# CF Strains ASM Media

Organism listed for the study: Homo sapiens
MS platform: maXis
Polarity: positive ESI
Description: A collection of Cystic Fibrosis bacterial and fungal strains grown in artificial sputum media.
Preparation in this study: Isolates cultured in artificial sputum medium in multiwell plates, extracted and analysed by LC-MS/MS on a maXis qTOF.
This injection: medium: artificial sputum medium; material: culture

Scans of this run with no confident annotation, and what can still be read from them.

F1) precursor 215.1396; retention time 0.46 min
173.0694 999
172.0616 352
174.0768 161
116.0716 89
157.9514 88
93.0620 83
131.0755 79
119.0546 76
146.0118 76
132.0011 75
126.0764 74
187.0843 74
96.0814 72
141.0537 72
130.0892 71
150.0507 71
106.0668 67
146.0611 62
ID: Small ions: 116.0716 C5H10NO2+, 96.0814 C6H10N+. Formula: undetermined. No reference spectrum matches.

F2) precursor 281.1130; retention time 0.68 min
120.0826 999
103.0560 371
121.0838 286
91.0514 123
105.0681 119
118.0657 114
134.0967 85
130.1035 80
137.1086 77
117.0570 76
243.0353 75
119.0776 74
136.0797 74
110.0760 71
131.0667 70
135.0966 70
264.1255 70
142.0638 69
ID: Likely formula C13H16N2O5 ([M+H]+, ion C13H17N2O5+). Some main peaks are unassigned, so the spectrum may be mixed.

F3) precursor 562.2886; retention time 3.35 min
229.1558 999 C11H21N2O3+
104.0516 307 C4H10NS+
86.0983 283
185.0932 248 C8H13N2O3+
188.0698 198 C11H10NO2+
103.0604 189
197.1427 184
245.1201 180 C12H21O3S+
98.0633 177
324.6632 177
177.0695 168
83.0619 163
167.0809 161 C8H11N2O2+
212.0971 158 C8H14N5S+
241.1080 158
423.1456 156
116.0738 149
236.1427 149
ID: Tentative composition C24H44N5O8S+. This spectrum alone may not be enough to confirm it. (p = 0.61)
